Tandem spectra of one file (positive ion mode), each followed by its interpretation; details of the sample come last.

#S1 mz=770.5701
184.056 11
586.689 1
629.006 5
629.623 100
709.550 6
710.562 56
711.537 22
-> Tentative composition C43H81NO8P+. A better scan would help confirm this. Much of the strong signal is not assigned to this ion. Elutes at 21.8 min.

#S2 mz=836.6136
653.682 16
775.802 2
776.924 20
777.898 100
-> Tentative composition C46H88NNaO8P+. A better scan would help confirm this. Much of the strong signal is not assigned to this ion. Elutes at 22.4 min.

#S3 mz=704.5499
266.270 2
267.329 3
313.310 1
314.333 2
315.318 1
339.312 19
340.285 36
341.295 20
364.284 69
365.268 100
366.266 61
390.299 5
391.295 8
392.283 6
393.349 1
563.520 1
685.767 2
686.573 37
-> Tentative composition C39H77NO7P+. What was isolated is the M+2 isotope of that ion. Elutes at 21.9 min.

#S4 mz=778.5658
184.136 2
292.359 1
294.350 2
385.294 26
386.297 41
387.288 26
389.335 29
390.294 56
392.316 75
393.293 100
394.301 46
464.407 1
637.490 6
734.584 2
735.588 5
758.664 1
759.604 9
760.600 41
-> Tentative composition C45H79NO7P+. What was isolated is the M+2 isotope of that ion. Estimated probability 0.64. Elutes at 21.6 min.

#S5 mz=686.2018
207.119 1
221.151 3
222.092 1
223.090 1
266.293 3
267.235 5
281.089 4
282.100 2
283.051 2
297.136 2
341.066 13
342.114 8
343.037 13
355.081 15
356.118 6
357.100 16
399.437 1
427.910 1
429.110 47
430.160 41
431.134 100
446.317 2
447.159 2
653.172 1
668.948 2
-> Reads as siloxane background ion. A better scan would help confirm this. Estimated probability 0.93. Elutes at 21.9 min.

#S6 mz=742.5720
146.982 21 C2H5NaO4P+
537.525 34 C35H69O3+
559.507 10 C35H68NaO3+ (loss of C5H14NO4P)
683.500 100 C37H73NaO7P+ (loss of C3H9N)
742.573 32 C40H82NNaO7P+ (precursor)
-> Likely formula C40H82NO7P ([M+Na]+, ion C40H82NNaO7P+). Class: Glycerophospholipids. Estimated probability 0.95. Elutes at 21.6 min.

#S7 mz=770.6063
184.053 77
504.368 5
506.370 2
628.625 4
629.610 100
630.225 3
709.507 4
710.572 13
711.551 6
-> Tentative composition C44H85NO7P+. A better scan would help confirm this. Elutes at 21.5 min.

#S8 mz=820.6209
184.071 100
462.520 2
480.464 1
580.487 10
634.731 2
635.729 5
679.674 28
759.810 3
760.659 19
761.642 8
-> Tentative composition C48H87NO7P+. Elutes at 21.4 min.

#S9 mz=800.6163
184.048 100
386.197 2
412.333 1
414.346 2
415.381 1
505.344 1
506.362 3
535.293 1
637.594 1
658.600 8
659.586 9
676.599 4
677.641 5
742.671 1
755.772 5
756.567 46 C43H81O8P+•
757.578 60 C43H82O8P+ (loss of C2H5N)
-> Tentative composition C45H87NO8P+. A better scan would help confirm this. Estimated probability 0.89. Elutes at 21.7 min.

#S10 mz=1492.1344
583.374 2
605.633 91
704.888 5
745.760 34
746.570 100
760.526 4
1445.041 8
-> Tentative composition C82H161N2O16P2+. Another ion of the same compound would help confirm this. Much of the strong signal is not assigned to this ion. Elutes at 22.5 min.

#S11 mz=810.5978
95.085 1
109.101 1
146.961 1
146.982 100 C2H5NaO4P+
184.073 1
265.253 2
267.269 1
467.253 5 C23H41NaO6P+
469.270 2
504.345 1
506.361 1
605.551 45
627.533 69 C39H72NaO4+ (loss of C5H14NO4P)
751.526 27 C41H77NaO8P+ (loss of C3H9N)
810.599 11 C44H86NNaO8P+ (precursor)
-> Tentative composition C44H86NNaO8P+. A better scan would help confirm this. Estimated probability 0.87. Elutes at 22.3 min.

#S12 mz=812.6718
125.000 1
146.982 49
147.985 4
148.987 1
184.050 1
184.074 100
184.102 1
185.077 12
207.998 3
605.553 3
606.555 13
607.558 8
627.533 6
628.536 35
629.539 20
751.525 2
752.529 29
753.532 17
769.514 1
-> Tentative composition C47H92N2O6P+. What was isolated is the M+1 isotope of that ion. Elutes at 22.4 min.

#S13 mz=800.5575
91.054 2
93.070 3
95.086 5 C7H11+
97.065 4
97.101 3
105.070 1
107.086 3
109.101 3
111.117 1
119.086 2
120.966 36
121.101 3
123.117 2
125.000 2
131.086 2
135.117 3
145.101 1
145.998 7 C2H6NNaO3P+
149.133 2
159.117 1
162.956 2
164.009 46 C2H8NNaO4P+
176.993 4
184.049 2
184.074 100
185.077 3
307.300 18 C21H39O+
414.275 3
427.259 2
445.270 5 C21H43NaO6P+
489.239 21 C25H39NaO6P+
637.557 8
659.538 29 C43H72NaO3+ (loss of C2H8NO4P)
677.549 5
757.515 35 C43H75NaO7P+ (loss of C2H5N)
800.555 3 C45H80NNaO7P+ (precursor)
-> Tentative composition C45H80NNaO7P+. Class: Glycerophospholipids. Estimated probability 0.74. Elutes at 22.1 min.

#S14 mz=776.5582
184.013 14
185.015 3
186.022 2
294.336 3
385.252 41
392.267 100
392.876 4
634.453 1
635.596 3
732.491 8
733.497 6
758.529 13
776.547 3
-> Tentative composition C45H79NO7P+. A better scan would help confirm this. Elutes at 21.8 min.

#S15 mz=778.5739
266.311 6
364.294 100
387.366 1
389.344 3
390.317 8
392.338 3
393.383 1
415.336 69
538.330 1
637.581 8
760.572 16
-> Composition C45H81NO7P+; not identified further. A better scan would help confirm this. Much of the strong signal is not assigned to this ion. Elutes at 21.8 min.

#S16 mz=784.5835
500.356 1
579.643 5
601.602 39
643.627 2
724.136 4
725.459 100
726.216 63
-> Tentative composition C42H84NNaO8P+. A better scan would help confirm this. Much of the strong signal is not assigned to this ion. Elutes at 22.1 min.

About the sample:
Organism: Homo sapiens
Acquired on: LTQ Orbitrap Velos
This injection: strain: HEK293T; time: 48 h; treatment: empty vector control (PLVX); material: cells
Project: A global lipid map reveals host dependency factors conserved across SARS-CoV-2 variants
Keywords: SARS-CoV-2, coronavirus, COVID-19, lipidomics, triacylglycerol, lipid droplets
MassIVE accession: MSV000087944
